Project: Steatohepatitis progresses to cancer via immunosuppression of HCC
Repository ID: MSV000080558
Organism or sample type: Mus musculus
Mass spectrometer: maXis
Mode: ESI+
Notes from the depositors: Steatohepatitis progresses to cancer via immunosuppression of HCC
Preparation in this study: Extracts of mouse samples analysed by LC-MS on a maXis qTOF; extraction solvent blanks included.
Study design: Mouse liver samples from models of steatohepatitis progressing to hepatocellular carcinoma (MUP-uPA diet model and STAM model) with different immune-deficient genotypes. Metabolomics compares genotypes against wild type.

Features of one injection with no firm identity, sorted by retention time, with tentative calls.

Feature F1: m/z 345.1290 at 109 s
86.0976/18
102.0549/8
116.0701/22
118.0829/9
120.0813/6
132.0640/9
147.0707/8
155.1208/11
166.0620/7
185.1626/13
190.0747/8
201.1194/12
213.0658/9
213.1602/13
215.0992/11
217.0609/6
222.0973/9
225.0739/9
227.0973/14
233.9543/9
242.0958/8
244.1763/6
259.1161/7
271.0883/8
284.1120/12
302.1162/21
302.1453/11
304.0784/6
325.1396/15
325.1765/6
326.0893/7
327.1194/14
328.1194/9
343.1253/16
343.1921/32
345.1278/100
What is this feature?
Tentative composition C14H21N2O8+. This spectrum alone may not be enough to confirm it.

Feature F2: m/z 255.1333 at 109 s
84.0805/21 (C5H10N+)
86.0973/51 (C5H12N+)
100.0794/19
111.0611/19
114.0668/16
120.0828/22
121.0868/14
130.0452/12
133.0890/14
134.0971/12 (C9H12N+)
136.0747/22 (C8H10NO+)
140.0325/39 (C6H6NO3+)
146.0965/11 (C10H12N+)
148.1118/77 (C10H14N+)
149.1153/18
159.8062/11
160.0737/14 (C10H10NO+ (loss of C2H9NO3))
162.0600/18
175.1218/100 (C11H15N2+ (loss of CH4O4))
176.1022/28
181.0902/15
181.1350/19
188.1190/15
189.0941/13
192.1051/14
198.1112/69 (C10H16NO3+ (loss of C2H3NO))
199.1179/18
208.0580/20
211.0970/13 (C11H15O4+ (loss of CH4N2))
213.1221/13 (C10H17N2O3+ (loss of C2H2O))
219.1119/57 (C12H15N2O2+ (loss of 2 H2O))
229.1119/12
235.1327/13
237.1190/90
238.1272/20
255.1358/45
What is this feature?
Likely pyrraline, NC(CCCCn1c(C=O)ccc1CO)C(=O)O or a close isomer (C12H18N2O4, [M+H]+).
Possible structures for C12H18N2O4 [M+H]+ (probability): 43% pyrraline, NC(CCCCn1c(C=O)ccc1CO)C(=O)O | 57% other

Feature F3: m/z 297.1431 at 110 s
84.0828/6
114.0644/1
116.0683/3
126.0549/5 (C6H8NO2+)
126.0925/4
129.1034/2
130.0857/6 (C6H12NO2+)
131.0867/2
134.0577/2
168.0643/2 (C8H10NO3+)
176.0793/2
181.0971/2 (C9H13N2O2+)
192.0268/4
192.0765/1
192.1024/21 (C11H14NO2+)
194.1244/2
195.0868/1
209.1248/2
210.1131/7 (C11H16NO3+ (loss of C3H5NO2))
211.1416/2 (C11H19N2O2+ (loss of C3H2O3))
222.0791/2
235.1038/2
242.0446/1
245.1111/1 (C10H17N2O5+ (loss of C4H4))
253.1570/2
255.1308/7 (C12H19N2O4+ (loss of C2H2O))
264.0897/3
265.8036/2
269.1510/2
280.1301/2
281.0810/1
284.1018/2
295.0664/2
295.1300/2
295.1757/7
297.1429/100 (C14H21N2O5+ precursor)
What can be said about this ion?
C14H21N2O5+; most likely C14H20N2O5 as [M+H]+. No structure assigned. Class: Carboxylic acids and derivatives. This scan alone may not settle the call.
Possible structures for C14H20N2O5 [M+H]+ (probability): 7% CC(=O)NC(CCCCn1cc(O)c(=O)cc1C)C(=O)O (in silico) | 5% CC(=O)NC(CCCCn1ccc(=O)c(O)c1C)C(=O)O (in silico) | 4% CC(=O)NC(CCCCNCC(=O)c1ccco1)C(=O)O (in silico) | 84% other

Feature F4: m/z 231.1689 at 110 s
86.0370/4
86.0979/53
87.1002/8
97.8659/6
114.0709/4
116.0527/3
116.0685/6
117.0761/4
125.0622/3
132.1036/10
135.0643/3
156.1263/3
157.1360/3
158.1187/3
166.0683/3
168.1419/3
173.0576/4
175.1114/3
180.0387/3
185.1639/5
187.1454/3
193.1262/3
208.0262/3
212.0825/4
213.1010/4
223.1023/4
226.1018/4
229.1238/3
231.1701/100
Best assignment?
C11H23N2O3+; most likely C11H22N2O3 as [M+H]+. No structure assigned.

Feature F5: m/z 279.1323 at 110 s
84.0812/9 (C5H10N+)
87.0520/4
91.0570/4
95.0494/4 (C6H7O+)
101.9768/4
114.0666/5
116.0713/29 (C5H10NO2+)
119.0469/8
120.0810/17 (C8H10N+)
121.1014/4 (C9H13+)
124.0408/6
131.0689/4 (C6H11O3+)
132.0628/13
136.0751/60 (C8H10NO+)
145.0997/4 (C11H13+)
147.0550/5 (C8H7N2O+)
164.0349/5
164.1005/4
170.1070/5
171.1018/5 (C9H15O3+)
188.0687/7 (C11H10NO2+ (loss of C3H9NO2))
200.0714/15
213.1719/4
232.0781/4
232.1215/5
234.1821/4
238.1071/6 (C12H16NO4+ (loss of C2H3N))
243.1302/4
246.0767/5
255.1179/4
256.1161/5
260.1151/8
260.1476/15
262.0750/4
271.8347/4
279.1335/100 (C14H19N2O4+ precursor)
Which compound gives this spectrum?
Tentatively tyrosyl-proline, NC(Cc1ccc(O)cc1)C(=O)N1CCCC1C(=O)O or a related isomer (C14H18N2O4, [M+H]+). Class: Carboxylic acids and derivatives.
Possible structures for C14H18N2O4 [M+H]+ (probability): 15% tyrosyl-proline, NC(Cc1ccc(O)cc1)C(=O)N1CCCC1C(=O)O | 85% other

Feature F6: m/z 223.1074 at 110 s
79.0528/6 (C6H7+)
86.0956/12 (C5H12N+)
90.0547/7 (C3H8NO2+)
111.0231/6
115.0842/6
120.0802/100 (C8H10N+)
121.0847/6
124.0480/5
129.0860/7
129.1044/10
132.1022/6
134.0612/8
134.0834/14
135.0593/7
136.0753/10 (C8H10NO+ (loss of C3H5NO2))
139.0658/6
148.0026/7
149.1303/6
153.0467/5
160.1140/16
163.0351/6
165.0084/5
166.0854/58 (C9H12NO2+ (loss of C2H3NO))
167.1086/7
170.0595/7 (C11H8NO+ (loss of 2 H2O + NH3))
177.1011/25 (C10H13N2O+ (loss of CH2O2))
178.1071/6
178.1272/6
182.0346/5
190.0126/6
193.0721/5
199.1043/6
204.1296/6
207.0535/6
213.0999/5
223.1062/44 (C11H15N2O3+ precursor)
What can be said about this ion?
Tentatively Glycyl-phenylalanine, NCC(=O)NC(Cc1ccccc1)C(=O)O or a related isomer (C11H14N2O3, [M+H]+). Class: Carboxylic acids and derivatives.
Possible structures for C11H14N2O3 [M+H]+ (probability): 58% Glycyl-phenylalanine, NCC(=O)NC(Cc1ccccc1)C(=O)O | 42% other

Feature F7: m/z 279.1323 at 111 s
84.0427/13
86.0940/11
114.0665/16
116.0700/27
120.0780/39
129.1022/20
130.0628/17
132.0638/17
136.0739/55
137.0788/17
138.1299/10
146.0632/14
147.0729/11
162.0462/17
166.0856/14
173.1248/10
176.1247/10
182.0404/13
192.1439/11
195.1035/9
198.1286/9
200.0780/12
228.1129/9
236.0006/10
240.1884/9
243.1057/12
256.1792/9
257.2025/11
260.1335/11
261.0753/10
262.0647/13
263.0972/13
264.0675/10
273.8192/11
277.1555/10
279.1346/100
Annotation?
Composition C14H19N2O4+; not identified further. This scan alone may not settle the call.

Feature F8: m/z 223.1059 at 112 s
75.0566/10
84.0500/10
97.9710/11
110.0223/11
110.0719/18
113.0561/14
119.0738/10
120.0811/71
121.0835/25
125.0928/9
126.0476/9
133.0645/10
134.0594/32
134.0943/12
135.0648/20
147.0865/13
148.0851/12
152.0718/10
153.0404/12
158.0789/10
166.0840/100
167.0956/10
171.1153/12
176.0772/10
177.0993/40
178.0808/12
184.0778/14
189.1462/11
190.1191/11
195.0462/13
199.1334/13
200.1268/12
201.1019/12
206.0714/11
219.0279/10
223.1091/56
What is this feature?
Mass differences fit CH2O2 to 177.0993.

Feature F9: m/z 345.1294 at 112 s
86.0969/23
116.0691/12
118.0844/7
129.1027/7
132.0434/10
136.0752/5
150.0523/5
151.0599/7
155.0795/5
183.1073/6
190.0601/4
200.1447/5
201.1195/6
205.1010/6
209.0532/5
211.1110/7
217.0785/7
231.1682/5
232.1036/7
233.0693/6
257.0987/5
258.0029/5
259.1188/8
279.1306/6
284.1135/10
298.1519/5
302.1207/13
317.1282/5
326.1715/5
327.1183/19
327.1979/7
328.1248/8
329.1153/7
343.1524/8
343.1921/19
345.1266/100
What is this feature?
Mass differences fit H2O to 327.1183. Small ions: 129.1027 C6H13N2O+, 118.0844 C5H12NO2+, 116.0691 C5H10NO2+, 86.0969 C5H12N+.

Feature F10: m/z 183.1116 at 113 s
122.0966/36 (C8H12N+ (loss of CH3NO2))
139.1221/100 (C8H15N2+ (loss of CO2))
140.1229/9
141.9587/7
159.9673/9
183.1115/17 (C9H15N2O2+ precursor)
Best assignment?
C9H15N2O2+; most likely C9H14N2O2 as [M+H]+. No structure assigned.
Possible structures for C9H14N2O2 [M+H]+ (probability): 24% AR-R17779, O=C1NCC2(CN3CCC2CC3)O1 | 76% other

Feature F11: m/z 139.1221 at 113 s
93.0696/5 (C7H9+ (loss of CH6N2))
95.9745/4
98.9773/6
113.9651/6
121.0656/5
122.0962/55 (C8H12N+ (loss of NH3))
123.0981/6
136.1124/8
137.0224/5
139.1224/100 (C8H15N2+ precursor)
Annotation?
C8H15N2+; most likely C8H14N2 as [M+H]+. No structure assigned.

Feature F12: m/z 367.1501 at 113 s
114.0653/11
116.0700/12 (C5H10NO2+)
118.0662/16
130.0623/22
132.0821/12
144.0782/36
146.0586/31 (C9H8NO+)
156.0767/15
162.0791/11
170.0540/11
188.0680/47 (C11H10NO2+)
189.0722/13
191.1150/16
192.0489/16 (C6H10NO6+)
192.0896/12
202.0835/13 (C12H12NO2+)
207.0885/12
217.0946/14 (C12H13N2O2+)
218.0636/21 (C8H12NO6+)
229.0974/27 (C13H13N2O2+)
230.0815/12 (C13H12NO3+)
234.0595/15 (C8H12NO7+)
235.0837/23 (C15H11N2O+)
251.1507/13
252.0715/100
253.0697/13 (C12H13O6+)
271.0996/17
276.1172/19
298.0000/12
312.1647/15
332.1230/12
349.1356/60 (C17H21N2O6+ (loss of H2O))
350.1339/18
350.1693/15
365.1794/15
367.1495/70 (C17H23N2O7+ precursor)
Which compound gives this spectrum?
C17H23N2O7+; most likely C17H22N2O7 as [M+H]+. No structure assigned. This scan alone may not settle the call.
Possible structures for C17H22N2O7 [M+H]+ (probability): 30% 1-beta-D-Glucopyranosyl-L-tryptophan, NC(Cc1cn(C2OC(CO)C(O)C(O)C2O)c2ccccc12)C(=O)O | 70% other

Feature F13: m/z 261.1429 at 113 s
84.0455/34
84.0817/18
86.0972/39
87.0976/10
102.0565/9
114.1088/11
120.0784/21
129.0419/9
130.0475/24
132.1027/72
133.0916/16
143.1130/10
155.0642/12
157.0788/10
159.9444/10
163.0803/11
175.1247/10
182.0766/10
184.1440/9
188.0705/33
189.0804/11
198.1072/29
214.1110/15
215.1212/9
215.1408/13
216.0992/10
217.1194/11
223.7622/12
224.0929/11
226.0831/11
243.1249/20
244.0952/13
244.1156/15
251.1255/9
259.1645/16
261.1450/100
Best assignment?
Tentative composition C11H21N2O5+. This scan alone may not settle the call.

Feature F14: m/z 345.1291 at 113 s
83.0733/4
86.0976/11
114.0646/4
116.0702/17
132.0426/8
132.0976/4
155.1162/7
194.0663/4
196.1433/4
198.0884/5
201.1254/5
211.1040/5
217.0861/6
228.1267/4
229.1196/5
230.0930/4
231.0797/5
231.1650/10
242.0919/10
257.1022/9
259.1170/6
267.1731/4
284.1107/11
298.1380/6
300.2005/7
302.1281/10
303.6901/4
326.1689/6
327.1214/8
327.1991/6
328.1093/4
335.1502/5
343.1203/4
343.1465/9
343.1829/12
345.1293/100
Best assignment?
Tentative composition C14H21N2O8+. This spectrum alone may not be enough to confirm it.

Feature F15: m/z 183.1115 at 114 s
122.0964/53 (C8H12N+ (loss of CH3NO2))
139.1226/100 (C8H15N2+ (loss of CO2))
140.1257/11
141.0534/4
183.1128/15 (C9H15N2O2+ precursor)
Which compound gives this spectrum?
C9H15N2O2+; most likely C9H14N2O2 as [M+H]+. No structure assigned.
Possible structures for C9H14N2O2 [M+H]+ (probability): 24% AR-R17779, O=C1NCC2(CN3CCC2CC3)O1 | 76% other

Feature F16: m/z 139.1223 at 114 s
79.0238/4
80.0516/5
94.0645/3 (C6H8N+ (loss of C2H7N))
98.9747/5
115.0456/2
117.0881/7
120.9907/3
122.0217/3
122.0956/55 (C8H12N+ (loss of NH3))
128.0318/6
139.1221/100 (C8H15N2+ precursor)
Identity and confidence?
C8H15N2+; most likely C8H14N2 as [M+H]+. No structure assigned. This scan alone may not settle the call.
